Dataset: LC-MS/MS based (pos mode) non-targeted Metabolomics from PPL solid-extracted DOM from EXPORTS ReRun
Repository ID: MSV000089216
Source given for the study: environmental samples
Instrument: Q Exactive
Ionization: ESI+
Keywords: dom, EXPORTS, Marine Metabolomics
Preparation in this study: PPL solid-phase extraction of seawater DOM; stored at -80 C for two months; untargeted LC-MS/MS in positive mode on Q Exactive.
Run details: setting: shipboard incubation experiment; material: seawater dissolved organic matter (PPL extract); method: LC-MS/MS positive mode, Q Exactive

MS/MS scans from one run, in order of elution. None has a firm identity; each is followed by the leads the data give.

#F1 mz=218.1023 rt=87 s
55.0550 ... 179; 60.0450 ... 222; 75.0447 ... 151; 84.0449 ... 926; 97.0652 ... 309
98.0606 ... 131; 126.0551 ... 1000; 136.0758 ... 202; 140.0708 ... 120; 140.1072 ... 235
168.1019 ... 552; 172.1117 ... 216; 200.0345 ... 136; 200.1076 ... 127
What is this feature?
Fragments: 140.1072 C8H14NO+, 126.0551 C6H8NO2+, 97.0652 C6H9O+, 84.0449 C4H6NO+. C9H16NO5+; most likely C9H15NO5 as [M+H]+. No structure assigned. Confidence 0.79.

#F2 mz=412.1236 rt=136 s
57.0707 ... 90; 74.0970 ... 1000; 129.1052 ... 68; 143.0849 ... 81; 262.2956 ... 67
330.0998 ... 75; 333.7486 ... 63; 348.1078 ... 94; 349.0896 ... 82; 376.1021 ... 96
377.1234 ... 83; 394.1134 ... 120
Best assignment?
Neutral losses: H2O to 394.1134. By mass alone: 74.0970 C4H12N+. No formula scored well. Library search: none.

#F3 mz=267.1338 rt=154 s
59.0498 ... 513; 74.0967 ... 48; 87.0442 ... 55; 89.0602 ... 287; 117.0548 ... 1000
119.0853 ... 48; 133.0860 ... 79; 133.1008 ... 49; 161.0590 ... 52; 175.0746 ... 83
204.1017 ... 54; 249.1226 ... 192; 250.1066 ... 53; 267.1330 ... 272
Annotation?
Neutral losses: H2O to 249.1226. Main product ions: 204.1017 C12H14NO2+, 133.0860 C6H13O3+, 117.0548 C5H9O3+, 89.0602 C4H9O2+, 87.0442 C4H7O2+, 59.0498 C3H7O+. Ion formula probably C13H19N2O4+. Confidence 0.77.

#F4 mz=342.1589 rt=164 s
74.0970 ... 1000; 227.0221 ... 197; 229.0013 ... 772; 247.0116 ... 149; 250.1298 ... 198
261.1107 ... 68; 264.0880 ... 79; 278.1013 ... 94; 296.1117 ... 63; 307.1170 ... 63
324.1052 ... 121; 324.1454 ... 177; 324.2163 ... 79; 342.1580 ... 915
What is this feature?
By mass alone: 74.0970 C4H12N+. No formula scored well. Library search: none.

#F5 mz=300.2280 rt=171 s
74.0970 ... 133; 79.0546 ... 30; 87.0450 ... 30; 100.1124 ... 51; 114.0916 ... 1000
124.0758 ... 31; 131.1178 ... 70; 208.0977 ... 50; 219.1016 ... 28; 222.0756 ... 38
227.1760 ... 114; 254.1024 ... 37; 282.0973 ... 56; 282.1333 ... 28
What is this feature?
Fragment formulas: 227.1760 C12H23N2O2+, 131.1178 C6H15N2O+, 114.0916 C6H12NO+, 74.0970 C4H12N+. C15H30N3O3+; most likely C15H29N3O3 as [M+H]+. No structure assigned. Confidence 0.90.

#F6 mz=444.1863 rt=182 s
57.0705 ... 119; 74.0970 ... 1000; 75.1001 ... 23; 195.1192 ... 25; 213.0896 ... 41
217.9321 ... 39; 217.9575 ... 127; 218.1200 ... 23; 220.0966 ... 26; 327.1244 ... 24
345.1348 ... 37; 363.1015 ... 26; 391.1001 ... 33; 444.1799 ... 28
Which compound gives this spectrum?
By mass alone: 74.0970 C4H12N+. Ranked ion formulas (unconfirmed): C20H30NO10+ 0.64. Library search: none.

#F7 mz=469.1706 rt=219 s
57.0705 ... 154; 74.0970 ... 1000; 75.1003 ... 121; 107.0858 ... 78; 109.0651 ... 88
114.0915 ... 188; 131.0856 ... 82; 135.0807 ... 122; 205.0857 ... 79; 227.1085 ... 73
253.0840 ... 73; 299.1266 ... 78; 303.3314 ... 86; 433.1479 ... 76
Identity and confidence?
By mass alone: 135.0807 C9H11O+, 114.0915 C6H12NO+, 74.0970 C4H12N+. No formula scored well. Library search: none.

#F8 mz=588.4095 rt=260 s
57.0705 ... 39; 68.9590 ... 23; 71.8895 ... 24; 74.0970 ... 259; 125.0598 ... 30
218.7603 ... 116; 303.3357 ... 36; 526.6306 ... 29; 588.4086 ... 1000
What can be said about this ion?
Tentatively O=C1CCCCCNC(=O)CCCCCNC(=O)CCCCCNC(=O)CCCCCNC(=O)CCCCCN1 (C30H55N5O5, [M+Na]+). This ion alone may not settle the call. Confidence 0.53.

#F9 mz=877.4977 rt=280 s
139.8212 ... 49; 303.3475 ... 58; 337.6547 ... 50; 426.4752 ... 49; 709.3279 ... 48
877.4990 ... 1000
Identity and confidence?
Ion formula probably C38H78NaO20+. This ion alone may not settle the call.

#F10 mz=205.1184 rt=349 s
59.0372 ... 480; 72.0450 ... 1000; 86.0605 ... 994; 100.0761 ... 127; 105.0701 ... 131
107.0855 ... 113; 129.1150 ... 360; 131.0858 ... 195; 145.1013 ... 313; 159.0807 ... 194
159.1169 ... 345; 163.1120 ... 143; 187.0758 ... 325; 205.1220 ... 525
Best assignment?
By mass alone: 100.0761 C5H10NO+, 86.0605 C4H8NO+, 72.0450 C3H6NO+. No formula scored well. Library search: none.

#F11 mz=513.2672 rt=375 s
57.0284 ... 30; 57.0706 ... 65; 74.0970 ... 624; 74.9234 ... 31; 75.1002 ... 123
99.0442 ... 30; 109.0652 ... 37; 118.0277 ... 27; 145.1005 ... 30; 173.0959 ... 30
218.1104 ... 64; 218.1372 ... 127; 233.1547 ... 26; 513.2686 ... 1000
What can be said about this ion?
Ion formula C24H42NaO10+; adduct and structure open. This ion alone may not settle the call.

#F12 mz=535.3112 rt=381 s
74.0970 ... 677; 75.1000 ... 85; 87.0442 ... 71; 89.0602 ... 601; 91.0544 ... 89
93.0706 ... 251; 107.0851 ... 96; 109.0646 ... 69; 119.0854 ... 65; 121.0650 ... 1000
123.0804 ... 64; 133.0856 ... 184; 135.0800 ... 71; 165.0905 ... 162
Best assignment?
Assigned ions: 165.0905 C10H13O2+, 133.0856 C6H13O3+, 121.0650 C8H9O+, 107.0851 C8H11+, 93.0706 C7H9+, 89.0602 C4H9O2+. Tentatively OCCOCCOCCOCCOCCOCCOCCOCCOCCOCCOc1ccccc1 (C26H46O11, [M+H]+). Class: Phenol ethers. Confidence 0.67.
Candidates for C26H46O11 [M+H]+, with the chance of each: 67% OCCOCCOCCOCCOCCOCCOCCOCCOCCOCCOc1ccccc1; 33% not listed

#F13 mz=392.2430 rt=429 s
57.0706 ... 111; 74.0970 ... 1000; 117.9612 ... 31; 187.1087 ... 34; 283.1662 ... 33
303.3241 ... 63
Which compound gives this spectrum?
Peaks explained: 74.0970 C4H12N+, 57.0706 C4H9+. Ion formula probably C22H34NO5+. Confidence 0.57.

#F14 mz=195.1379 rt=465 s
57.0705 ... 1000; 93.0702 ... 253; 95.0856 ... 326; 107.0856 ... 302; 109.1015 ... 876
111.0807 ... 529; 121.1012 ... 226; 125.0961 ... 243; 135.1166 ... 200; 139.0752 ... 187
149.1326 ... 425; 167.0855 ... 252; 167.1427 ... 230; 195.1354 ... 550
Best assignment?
Neutral losses: CO to 167.1427, CH2O2 to 149.1326, C4H8 to 139.0752, C2H4O2 to 135.1166. By mass alone: 149.1326 C11H17+, 111.0807 C7H11O+, 109.1015 C8H13+. No formula scored well. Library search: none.

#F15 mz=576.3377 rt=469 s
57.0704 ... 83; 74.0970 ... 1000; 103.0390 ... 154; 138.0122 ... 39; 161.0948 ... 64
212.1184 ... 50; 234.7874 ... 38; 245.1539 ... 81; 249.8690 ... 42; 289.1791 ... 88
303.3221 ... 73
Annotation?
Ion formula C28H50NO11+; adduct and structure open. This scan alone may not settle the call. Confidence 0.93.
